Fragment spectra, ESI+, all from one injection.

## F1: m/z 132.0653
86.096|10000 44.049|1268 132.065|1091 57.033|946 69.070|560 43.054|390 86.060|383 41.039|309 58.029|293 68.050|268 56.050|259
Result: Composition C5H10NO3+; not identified further. Some main peaks are unassigned, so the spectrum may be mixed. The spectrum may be mixed. RT 1064 s. Collision energy 50.

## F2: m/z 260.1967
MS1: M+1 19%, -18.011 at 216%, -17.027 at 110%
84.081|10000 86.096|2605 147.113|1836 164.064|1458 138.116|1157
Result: Tentatively leucyllysine, CC(C)CC(N)C(=O)NC(CCCCN)C(=O)O or a related isomer (C12H25N3O3, [M+H]+). Class: Carboxylic acids and derivatives. Confidence 0.51. RT 1064 s. Collision energy 50.
Structure candidates for C12H25N3O3 [M+H]+, most likely first: H-Lys-Leu-OH, CC(C)CC(NC(=O)C(N)CCCCN)C(=O)O (0.29); leucyllysine, CC(C)CC(N)C(=O)NC(CCCCN)C(=O)O (0.04); not listed (0.67)
Peak formulas, by exact mass: m/z 147.113 C6H15N2O2+ (loss of C6H11NO); m/z 86.096 C5H12N+ (loss of C7H14N2O3); m/z 84.081 C5H10N+ (loss of C7H16N2O3)

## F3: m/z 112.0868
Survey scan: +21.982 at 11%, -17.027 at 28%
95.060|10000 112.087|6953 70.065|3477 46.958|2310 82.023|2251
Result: Ion C5H10N3+, likely [M+H]+ of C5H9N3; structure open. Confidence 0.84. RT 1064 s. Collision energy 50.
Structure candidates for C5H9N3 [M+H]+, most likely first: Betazole, NCCc1ccn[nH]1 (0.34); not listed (0.66)
Peak formulas, by exact mass: m/z 112.087 C5H10N3+ precursor; m/z 95.060 C5H7N2+ (loss of NH3); m/z 70.065 C4H8N+ (loss of CH2N2)

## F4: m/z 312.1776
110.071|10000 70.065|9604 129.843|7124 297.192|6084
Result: Ion C12H22N7O3+, likely [M+H]+ of C12H21N7O3; structure open. Confidence 0.82. RT 1064 s. Collision energy 50.
Structure candidates for C12H21N7O3 [M+H]+, most likely first: histidylarginine, NC(N)=NCCCC(NC(=O)C(N)Cc1cnc[nH]1)C(=O)O (0.47); arginylhistidine, N=C(N)NCCCC(N)C(=O)NC(Cc1cnc[nH]1)C(=O)O (0.04); not listed (0.49)
Peak formulas, by exact mass: m/z 110.071 C5H8N3+; m/z 70.065 C4H8N+

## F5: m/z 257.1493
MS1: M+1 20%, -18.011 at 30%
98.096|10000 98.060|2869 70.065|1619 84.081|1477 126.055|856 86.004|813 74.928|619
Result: Ion C12H21N2O4+, likely [M+H]+ of C12H20N2O4; structure open. Class: Carboxylic acids and derivatives. Confidence 0.75. RT 1065 s. Collision energy 50.
Structure candidates for C12H20N2O4 [M+H]+, most likely first: CCC(C)C(NC(=O)CN1CCCC1=O)C(=O)O (0.10); CC(C)CC(NC(=O)C1CCCN1C=O)C(=O)O (in silico) (0.06); CCC(C)C(NC(=O)C1CCCN1C=O)C(=O)O (in silico) (0.05); CC(C)CC(NC(=O)CN1CCCC1=O)C(=O)O (0.03); not listed (0.76)
Peak formulas, by exact mass: m/z 126.055 C6H8NO2+ (loss of C6H13NO2); m/z 98.096 C6H12N+ (loss of C6H9NO4); m/z 98.060 C5H8NO+ (loss of C7H13NO3); m/z 84.081 C5H10N+ (loss of C7H11NO4); m/z 70.065 C4H8N+ (loss of C8H13NO4)

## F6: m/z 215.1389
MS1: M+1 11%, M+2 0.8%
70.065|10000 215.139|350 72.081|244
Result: [M+H]+ of C10H18N2O3; probably H-Pro-Val-OH, CC(C)C(NC(=O)C1CCCN1)C(=O)O or a near isomer. Class: Carboxylic acids and derivatives. Confidence 0.77. RT 1065 s. Collision energy 50.
Structure candidates for C10H18N2O3 [M+H]+, most likely first: H-Pro-Val-OH, CC(C)C(NC(=O)C1CCCN1)C(=O)O (0.77); not listed (0.23)
Peak formulas, by exact mass: m/z 215.139 C10H19N2O3+ precursor; m/z 70.065 C4H8N+ (loss of C6H11NO3)

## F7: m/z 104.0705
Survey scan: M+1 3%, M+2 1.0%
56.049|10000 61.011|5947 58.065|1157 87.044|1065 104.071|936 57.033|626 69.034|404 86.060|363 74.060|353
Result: Ion C4H10NO2+, likely [M+H]+ of C4H9NO2; structure open. Confidence 0.86. RT 1065 s. Collision energy 50.
Structure candidates for C4H9NO2 [M+H]+, most likely first: (3-aminooxetan-3-yl)methanol, NC1(CO)COC1 (0.11); not listed (0.89)
Peak formulas, by exact mass: m/z 104.071 C4H10NO2+ precursor; m/z 87.044 C4H7O2+ (loss of NH3); m/z 69.034 C4H5O+ (loss of H2O + NH3); m/z 58.065 C3H8N+ (loss of CH2O2); m/z 57.033 C3H5O+ (loss of CH5NO); m/z 56.049 C3H6N+ (loss of CH4O2)

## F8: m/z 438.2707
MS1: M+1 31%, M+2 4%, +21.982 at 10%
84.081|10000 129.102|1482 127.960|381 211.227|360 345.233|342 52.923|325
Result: Ion C21H36N5O5+, likely [M+H]+ of C21H35N5O5; structure open. A better scan would help confirm this. Confidence 0.93. RT 1065 s. Collision energy 50.
Structure candidates for C21H35N5O5 [M+H]+, most likely first: Lysyl-tyrosyl-lysine acetate, NCCCCC(N)C(=O)NC(Cc1ccc(O)cc1)C(=O)NC(CCCCN)C(=O)O (0.25); Lys-Lys-Tyr, NCCCCC(N)C(=O)NC(CCCCN)C(=O)NC(Cc1ccc(O)cc1)C(=O)O (0.22); not listed (0.53)
Peak formulas, by exact mass: m/z 129.102 C6H13N2O+; m/z 84.081 C5H10N+

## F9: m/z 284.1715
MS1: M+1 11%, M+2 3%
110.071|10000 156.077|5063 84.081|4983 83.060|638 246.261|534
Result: [M+H]+ of C12H21N5O3; probably lysylhistidine, NCCCCC(N)C(=O)NC(Cc1cnc[nH]1)C(=O)O or a near isomer. Class: Carboxylic acids and derivatives. Confidence 0.72. RT 1065 s. Collision energy 50.
Structure candidates for C12H21N5O3 [M+H]+, most likely first: lysylhistidine, NCCCCC(N)C(=O)NC(Cc1cnc[nH]1)C(=O)O (0.72); not listed (0.28)
Peak formulas, by exact mass: m/z 156.077 C6H10N3O2+ (loss of C6H12N2O); m/z 110.071 C5H8N3+ (loss of C7H14N2O3); m/z 84.081 C5H10N+; m/z 83.060 C4H7N2+

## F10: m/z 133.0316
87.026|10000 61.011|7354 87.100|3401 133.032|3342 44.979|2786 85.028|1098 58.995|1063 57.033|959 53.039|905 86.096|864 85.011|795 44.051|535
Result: Ion C5H9O2S+, likely [M+H]+ of C5H8O2S; structure open. Confidence 0.73. The spectrum may be mixed. RT 1066 s. Collision energy 50.
Structure candidates for C5H8O2S [M+H]+, most likely first: 3-methylsulfanyloxolan-2-one, CSC1CCOC1=O (0.19); not listed (0.81)
Peak formulas, by exact mass: m/z 133.032 C5H9O2S+ precursor; m/z 87.026 C4H7S+ (loss of CH2O2); m/z 85.028 C4H5O2+ (loss of CH4S); m/z 85.011 C4H5S+ (loss of CH4O2); m/z 61.011 C2H5S+ (loss of C3H4O2); m/z 58.995 C2H3S+ (loss of C3H6O2); m/z 57.033 C3H5O+ (loss of C2H4OS); m/z 53.039 C4H5+ (loss of CH4O2S); m/z 44.979 CHS+ (loss of C4H8O2)

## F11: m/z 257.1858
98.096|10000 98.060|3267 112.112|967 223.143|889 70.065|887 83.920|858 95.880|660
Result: Ion C13H25N2O3+, likely [M+H]+ of C13H24N2O3; structure open. Class: Carboxylic acids and derivatives. Confidence 0.82. The spectrum may be mixed. RT 1066 s. Collision energy 50.
Peak formulas, by exact mass: m/z 223.143 C12H19N2O2+ (loss of CH6O); m/z 112.112 C7H14N+ (loss of C6H11NO3); m/z 98.096 C6H12N+ (loss of C7H13NO3); m/z 98.060 C5H8NO+ (loss of C8H17NO2); m/z 70.065 C4H8N+ (loss of C9H17NO3)

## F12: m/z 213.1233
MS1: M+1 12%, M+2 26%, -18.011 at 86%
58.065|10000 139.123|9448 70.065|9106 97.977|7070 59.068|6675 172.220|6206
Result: Composition C10H17N2O3+; not identified further. A better scan would help confirm this. Confidence 0.96. RT 1066 s. Collision energy 50.
Peak formulas, by exact mass: m/z 139.123 C8H15N2+ (loss of C2H2O3); m/z 70.065 C4H8N+ (loss of C6H9NO3); m/z 58.065 C3H8N+ (loss of C7H9NO3)

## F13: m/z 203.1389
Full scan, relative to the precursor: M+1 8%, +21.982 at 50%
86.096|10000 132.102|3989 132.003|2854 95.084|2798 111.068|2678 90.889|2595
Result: Ion formula probably C9H19N2O3+. Class: Carboxylic acids and derivatives. Confidence 0.75. RT 1066 s. Collision energy 50.
Structure candidates for C9H18N2O3 [M+H]+, most likely first: Ala-Ile, CCC(C)C(NC(=O)C(C)N)C(=O)O (0.27); not listed (0.73)
Peak formulas, by exact mass: m/z 132.102 C6H14NO2+ (loss of C3H5NO); m/z 86.096 C5H12N+ (loss of C4H7NO3)

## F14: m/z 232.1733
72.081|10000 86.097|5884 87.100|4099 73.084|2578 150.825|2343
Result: Tentatively ValylIsoleucine, CCC(C)C(NC(=O)C(N)C(C)C)C(=O)O or a related isomer (C11H22N2O3, [M+H]+). Class: Carboxylic acids and derivatives. What was isolated is the M+1 isotope of that ion. Confidence 0.51. RT 1067 s. Collision energy 50.

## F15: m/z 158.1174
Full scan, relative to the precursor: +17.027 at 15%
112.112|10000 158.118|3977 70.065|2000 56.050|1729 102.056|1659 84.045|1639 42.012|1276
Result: Ion C8H16NO2+, likely [M+H]+ of C8H15NO2; structure open. Class: Carboxylic acids and derivatives. Confidence 0.81. RT 1067 s. Collision energy 50.
Structure candidates for C8H15NO2 [M+H]+, most likely first: 2-(ethenylamino)-4-methylpentanoic acid, C=CNC(CC(C)C)C(=O)O (0.18); 2-methyl-4-(2-methylpropyl)-1,3-oxazolidin-5-one, CC(C)CC1NC(C)OC1=O (0.09); 2-(pentylideneamino)propanoic acid, CCCCC=NC(C)C(=O)O (0.06); C=CNC(C(=O)O)C(C)CC (in silico) (0.05); not listed (0.62)
Peak formulas, by exact mass: m/z 158.118 C8H16NO2+ precursor; m/z 112.112 C7H14N+ (loss of CH2O2); m/z 102.056 C4H8NO2+ (loss of C4H8); m/z 84.045 C4H6NO+ (loss of C4H10O); m/z 70.065 C4H8N+ (loss of C4H8O2); m/z 56.050 C3H6N+ (loss of C5H10O2)

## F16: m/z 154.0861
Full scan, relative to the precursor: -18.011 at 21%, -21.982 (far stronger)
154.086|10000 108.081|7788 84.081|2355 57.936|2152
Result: Ion C8H12NO2+, likely [M+H]+ of C8H11NO2; structure open. Confidence 0.77. RT 1067 s. Collision energy 50.
Peak formulas, by exact mass: m/z 154.086 C8H12NO2+ precursor; m/z 108.081 C7H10N+ (loss of CH2O2); m/z 84.081 C5H10N+ (loss of C3H2O2)

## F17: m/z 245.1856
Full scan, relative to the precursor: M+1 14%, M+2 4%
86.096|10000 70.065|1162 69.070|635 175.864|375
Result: Tentatively H-Leu-Ile-OH, CCC(C)C(NC(=O)C(N)CC(C)C)C(=O)O or a related isomer (C12H24N2O3, [M+H]+). Class: Carboxylic acids and derivatives. Confidence 0.58. RT 1067 s. Collision energy 50.
Peak formulas, by exact mass: m/z 86.096 C5H12N+ (loss of C7H13NO3); m/z 70.065 C4H8N+ (loss of C8H17NO3); m/z 69.070 C5H9+ (loss of C7H16N2O3)

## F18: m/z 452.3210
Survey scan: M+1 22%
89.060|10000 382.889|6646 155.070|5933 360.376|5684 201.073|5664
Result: Composition C22H46NO8+; not identified further. A better scan would help confirm this. Some main peaks are unassigned, so the spectrum may be mixed. RT 1067 s. Collision energy 50.

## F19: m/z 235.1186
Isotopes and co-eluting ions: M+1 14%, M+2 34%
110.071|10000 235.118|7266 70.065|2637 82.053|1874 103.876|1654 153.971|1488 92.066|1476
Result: [M+H]+ of C11H14N4O2, probably Cyclo(his-pro), O=C1C(Cc2cnc[nH]2)N=C(O)C2CCCN12. Class: Carboxylic acids and derivatives. Confidence 0.82. RT 1068 s. Collision energy 50.
Structure candidates for C11H14N4O2 [M+H]+, most likely first: Cyclo(his-pro), O=C1C(Cc2cnc[nH]2)N=C(O)C2CCCN12 (0.82); not listed (0.18)
Peak formulas, by exact mass: m/z 235.118 C11H15N4O2+ precursor; m/z 110.071 C5H8N3+ histidine immonium; m/z 70.065 C4H8N+ pyrrolinium (proline/pyrrolidine immonium)

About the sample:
Species: Escherichia coli
Acquired on: Thermo Orbitrap Exploris 240
Material: culture supernatant
Time: 0 h
Treatment: untreated growth control
Strain: clinical isolate
Title: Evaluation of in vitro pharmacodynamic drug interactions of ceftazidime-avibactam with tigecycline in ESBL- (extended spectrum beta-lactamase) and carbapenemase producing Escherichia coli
